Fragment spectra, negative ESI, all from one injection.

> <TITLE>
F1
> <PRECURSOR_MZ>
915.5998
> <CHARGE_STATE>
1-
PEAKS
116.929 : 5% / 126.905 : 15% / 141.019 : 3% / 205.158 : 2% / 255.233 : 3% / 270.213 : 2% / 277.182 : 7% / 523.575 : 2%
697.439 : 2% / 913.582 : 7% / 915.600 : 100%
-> Best ion formula, uncertain: C56H83O10-. Observed at 11.0 min.

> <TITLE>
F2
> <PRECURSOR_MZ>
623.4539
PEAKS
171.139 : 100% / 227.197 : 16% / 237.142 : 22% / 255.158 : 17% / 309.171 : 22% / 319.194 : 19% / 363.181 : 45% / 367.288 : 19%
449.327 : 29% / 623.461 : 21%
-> Best ion formula, uncertain: C36H63O8-. This scan alone may not settle the call. (p = 0.79). Observed at 11.2 min.
Annotated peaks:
171.139 C10H19O2-
309.171 C17H25O5-
449.327 C27H45O5- loss of C9H18O3

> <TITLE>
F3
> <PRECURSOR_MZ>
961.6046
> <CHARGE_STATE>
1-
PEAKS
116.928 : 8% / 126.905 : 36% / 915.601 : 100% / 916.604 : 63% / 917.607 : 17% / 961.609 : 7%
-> Best ion formula, uncertain: C50H90O15P-. (p = 0.59). Observed at 11.0 min.
Annotated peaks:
915.601 C49H88O13P- loss of CH2O2
916.604 C49H89O13P-•
961.609 precursor

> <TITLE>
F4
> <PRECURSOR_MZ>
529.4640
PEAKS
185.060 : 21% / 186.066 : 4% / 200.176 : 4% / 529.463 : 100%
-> Best ion formula, uncertain: C35H61O3-. This scan alone may not settle the call. Observed at 11.2 min.

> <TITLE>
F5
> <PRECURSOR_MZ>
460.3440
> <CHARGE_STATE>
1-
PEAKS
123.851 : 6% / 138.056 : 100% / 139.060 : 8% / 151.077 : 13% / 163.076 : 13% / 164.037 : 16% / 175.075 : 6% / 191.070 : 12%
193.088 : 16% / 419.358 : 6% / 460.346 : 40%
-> Best ion formula, uncertain: C28H46NO4-. (p = 0.54). Observed at 11.3 min.
Annotated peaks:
138.056 C7H8NO2-
151.077 C9H11O2-
163.076 C10H11O2-
193.088 C11H13O3-
460.346 precursor
Ranked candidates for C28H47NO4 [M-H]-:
CC(=CCOC(=O)CCC1=C(C)C(O)=NC1=O)CCCC(C)CCCC(C)CCCC(C)C, p=0.45
other, p=0.55

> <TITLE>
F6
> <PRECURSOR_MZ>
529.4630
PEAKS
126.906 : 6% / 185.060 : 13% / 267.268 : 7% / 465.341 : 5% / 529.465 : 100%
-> Best ion formula, uncertain: C35H61O3-. Observed at 11.1 min.

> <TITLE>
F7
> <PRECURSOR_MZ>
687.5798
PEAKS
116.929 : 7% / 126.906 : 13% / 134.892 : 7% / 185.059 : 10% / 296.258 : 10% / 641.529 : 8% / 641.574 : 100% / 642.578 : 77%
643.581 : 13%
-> Likely inorganic or metal-containing ion. (p = 0.80). Observed at 11.0 min.

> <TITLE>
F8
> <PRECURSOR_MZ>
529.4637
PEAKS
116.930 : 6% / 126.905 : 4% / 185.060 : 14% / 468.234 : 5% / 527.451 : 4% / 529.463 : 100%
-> Best ion formula, uncertain: C35H61O3-. Observed at 11.2 min.

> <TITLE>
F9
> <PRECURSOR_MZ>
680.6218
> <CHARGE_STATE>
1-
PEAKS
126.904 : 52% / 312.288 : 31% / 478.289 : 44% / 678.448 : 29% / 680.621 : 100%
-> Best ion formula, uncertain: C42H82NO5-. This scan alone may not settle the call. Observed at 11.1 min.

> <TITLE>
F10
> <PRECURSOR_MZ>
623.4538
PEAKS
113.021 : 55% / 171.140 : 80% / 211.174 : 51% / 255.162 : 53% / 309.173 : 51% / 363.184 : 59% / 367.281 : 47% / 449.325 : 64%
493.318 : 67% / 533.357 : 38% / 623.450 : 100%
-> Best ion formula, uncertain: C36H63O8-. This scan alone may not settle the call. Observed at 11.2 min.

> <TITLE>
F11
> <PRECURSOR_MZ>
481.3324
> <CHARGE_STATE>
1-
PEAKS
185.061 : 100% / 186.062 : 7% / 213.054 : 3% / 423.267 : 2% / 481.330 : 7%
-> Likely formula C31H46O4 ([M-H]-, ion C31H45O4-). (p = 0.79). Observed at 11.3 min.
Annotated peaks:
185.061 C12H9O2-
481.330 precursor

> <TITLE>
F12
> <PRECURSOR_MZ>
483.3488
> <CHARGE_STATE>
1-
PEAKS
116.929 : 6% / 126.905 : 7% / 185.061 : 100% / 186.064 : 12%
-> Likely formula C31H48O4 ([M-H]-, ion C31H47O4-). Class: Prenol lipids. This scan alone may not settle the call. (p = 0.78). Observed at 11.1 min.
Annotated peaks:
185.061 C12H9O2-

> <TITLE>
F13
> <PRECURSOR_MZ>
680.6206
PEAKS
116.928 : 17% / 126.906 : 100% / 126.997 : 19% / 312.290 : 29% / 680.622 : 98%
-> Best ion formula, uncertain: C42H82NO5-. This scan alone may not settle the call. Observed at 11.1 min.

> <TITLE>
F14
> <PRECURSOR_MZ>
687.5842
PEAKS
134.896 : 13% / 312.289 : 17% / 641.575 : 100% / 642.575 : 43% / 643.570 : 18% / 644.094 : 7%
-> Likely inorganic or metal-containing ion. (p = 0.80). Observed at 11.1 min.

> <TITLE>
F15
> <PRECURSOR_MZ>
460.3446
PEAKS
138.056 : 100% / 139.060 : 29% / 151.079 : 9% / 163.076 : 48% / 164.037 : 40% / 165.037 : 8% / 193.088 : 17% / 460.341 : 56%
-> Best ion formula, uncertain: C28H46NO4-. (p = 0.54). Observed at 11.2 min.
Annotated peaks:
138.056 C7H8NO2-
163.076 C10H11O2-
193.088 C11H13O3-
460.341 precursor
Ranked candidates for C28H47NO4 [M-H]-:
CC(=CCOC(=O)CCC1=C(C)C(O)=NC1=O)CCCC(C)CCCC(C)CCCC(C)C, p=0.45
other, p=0.55

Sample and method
Organism: Asparagopsis taxiformis
Mass spectrometer: Bruker timsTOF
Study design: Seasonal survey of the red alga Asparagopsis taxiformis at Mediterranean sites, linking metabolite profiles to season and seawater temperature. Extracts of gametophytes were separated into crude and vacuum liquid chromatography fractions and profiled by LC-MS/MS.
Sample: sampling year: 2023; time: Winter; material: gametophyte thalli; site: Shikmona; chromatography: Reversed phase; Phenomenex Kinetex C18 (50 x 2.1mm,1.7um)
Title: Seasonal Signatures in Asparagopsis taxiformis (Rhodophyta) Holobiont: Linking Epiphytic Microbial Communities, Metabolite Profiles, and Bioactivity
Repository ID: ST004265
